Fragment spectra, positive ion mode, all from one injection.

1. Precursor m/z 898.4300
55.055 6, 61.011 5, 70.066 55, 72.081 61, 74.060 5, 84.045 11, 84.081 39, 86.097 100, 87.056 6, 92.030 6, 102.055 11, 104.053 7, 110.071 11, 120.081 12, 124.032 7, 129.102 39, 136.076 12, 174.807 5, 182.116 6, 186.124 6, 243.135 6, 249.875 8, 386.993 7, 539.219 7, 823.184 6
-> Fragments with one fitting formula: 136.076 C8H10NO+, 129.102 C6H13N2O+, 120.081 C8H10N+, 110.071 C5H8N3+, 102.055 C4H8NO2+, 87.056 C3H7N2O+, 86.097 C5H12N+, 84.081 C5H10N+, 84.045 C4H6NO+, 74.060 C3H8NO+, 72.081 C4H10N+, 70.066 C4H8N+. Often a marker: 86.097 (leucine or isoleucine immonium), 84.081 (lysine or pipecolate immonium), 70.066 (proline immonium); isomers are possible. RT 12.0 min.

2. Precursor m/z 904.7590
55.055 5 [C4H7+], 57.070 14 [C4H9+], 67.055 13 [C5H7+], 69.070 14 [C5H9+], 71.086 15 [C5H11+], 79.054 4, 81.070 17 [C6H9+], 83.086 10 [C6H11+], 85.101 3, 93.070 3, 95.086 14 [C7H11+], 97.101 10 [C7H13+], 97.948 2, 99.081 9 [C6H11O+], 107.085 3, 109.101 13 [C8H13+], 121.101 5 [C9H13+], 135.117 5 [C10H15+], 149.133 3, 159.179 2, 182.993 2, 183.228 2, 293.211 100 [C18H29O3+], 294.214 8, 455.145 3, 577.520 10 [C37H69O4+], 605.555 3, 775.403 3
-> Ion formula probably C55H102NO8+. RT 11.7 min.

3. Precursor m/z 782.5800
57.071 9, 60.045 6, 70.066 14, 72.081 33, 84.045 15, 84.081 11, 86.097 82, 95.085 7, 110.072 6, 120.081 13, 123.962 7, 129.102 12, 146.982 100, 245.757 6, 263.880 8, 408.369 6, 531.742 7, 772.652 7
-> Fragments with one fitting formula: 129.102 C6H13N2O+, 120.081 C8H10N+, 95.085 C7H11+, 86.097 C5H12N+, 84.081 C5H10N+, 84.045 C4H6NO+, 72.081 C4H10N+, 70.066 C4H8N+, 60.045 C2H6NO+. Often a marker: 86.097 (leucine or isoleucine immonium), 84.045 (glutamate or glutamine fragment); isomers are possible. RT 5.7 min.

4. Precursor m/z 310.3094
57.070 8 [C4H9+], 69.070 7 [C5H9+], 71.086 11 [C5H11+], 83.086 9 [C6H11+], 95.086 7 [C7H11+], 97.101 6 [C7H13+], 138.111 6, 146.975 7, 268.299 10 [C18H38N+ (C2H2O lost)], 310.309 100 [C20H40NO+ (precursor)]
-> Ion formula probably C20H40NO+. Estimated probability 0.72. RT 6.8 min.

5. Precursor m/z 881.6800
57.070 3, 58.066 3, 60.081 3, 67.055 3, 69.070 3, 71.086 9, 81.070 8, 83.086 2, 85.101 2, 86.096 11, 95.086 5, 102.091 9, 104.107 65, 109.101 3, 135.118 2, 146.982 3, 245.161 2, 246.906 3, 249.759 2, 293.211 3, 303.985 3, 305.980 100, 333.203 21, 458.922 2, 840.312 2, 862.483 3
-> Fragments with one fitting formula: 104.107 C5H14NO+, 102.091 C5H12NO+, 86.096 C5H12N+, 81.070 C6H9+, 71.086 C5H11+. Often a marker: 104.107 (choline); isomers are possible. RT 9.2 min.

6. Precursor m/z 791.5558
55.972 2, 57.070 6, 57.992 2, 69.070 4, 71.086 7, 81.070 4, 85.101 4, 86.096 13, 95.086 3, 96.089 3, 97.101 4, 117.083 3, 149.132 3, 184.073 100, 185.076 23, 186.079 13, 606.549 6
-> Fragments with one fitting formula: 86.096 C5H12N+, 71.086 C5H11+, 57.070 C4H9+. RT 8.5 min.

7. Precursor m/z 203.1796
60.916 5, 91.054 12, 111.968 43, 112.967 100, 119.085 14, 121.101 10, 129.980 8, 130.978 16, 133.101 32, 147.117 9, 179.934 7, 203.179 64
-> Ion formula probably C15H23+. Much of the strong signal is not assigned to this ion. RT 7.4 min.

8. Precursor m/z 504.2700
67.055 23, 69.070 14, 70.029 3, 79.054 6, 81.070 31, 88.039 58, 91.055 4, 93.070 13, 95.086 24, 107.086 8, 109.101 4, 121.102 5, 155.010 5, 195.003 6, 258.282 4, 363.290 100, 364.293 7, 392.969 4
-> Candidate ion formulas, none certain: C22H44NNaO8P+ 0.64. The first would be C22H44NO8P as [M+Na]+. If C22H44NNaO8P+: peaks explained: 195.003 C3H9NaO6P+, 121.102 C9H13+, 109.101 C8H13+, 107.086 C8H11+, 95.086 C7H11+, 93.070 C7H9+, 88.039 C3H6NO2+, 81.070 C6H9+, 79.054 C6H7+, 69.070 C5H9+, 67.055 C5H7+. RT 6.1 min.

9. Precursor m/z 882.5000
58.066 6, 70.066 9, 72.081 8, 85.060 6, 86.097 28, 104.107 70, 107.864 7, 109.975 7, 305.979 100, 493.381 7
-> Fragments with one fitting formula: 104.107 C5H14NO+, 86.097 C5H12N+, 72.081 C4H10N+, 70.066 C4H8N+, 58.066 C3H8N+. Often a marker: 104.107 (choline), 86.097 (leucine or isoleucine immonium); isomers are possible. RT 7.1 min.

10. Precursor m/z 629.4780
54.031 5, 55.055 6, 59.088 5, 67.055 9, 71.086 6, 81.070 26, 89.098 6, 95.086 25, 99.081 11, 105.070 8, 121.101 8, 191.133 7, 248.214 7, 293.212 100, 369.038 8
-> Candidate ion formulas, none certain: C39H65O6+ 0.82. The first would be C39H64O6 as [M+H]+. If C39H65O6+: peaks explained: 293.212 C18H29O3+, 121.101 C9H13+, 105.070 C8H9+, 99.081 C6H11O+, 95.086 C7H11+, 81.070 C6H9+, 71.086 C5H11+, 67.055 C5H7+, 55.055 C4H7+. RT 9.5 min.

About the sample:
Source: Mus musculus
Acquired on: Q Exactive
Preparation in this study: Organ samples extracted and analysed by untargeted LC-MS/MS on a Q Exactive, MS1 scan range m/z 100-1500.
Run details: sex: female
Dataset: ABX 3D Mouse Plates 22-28
Repository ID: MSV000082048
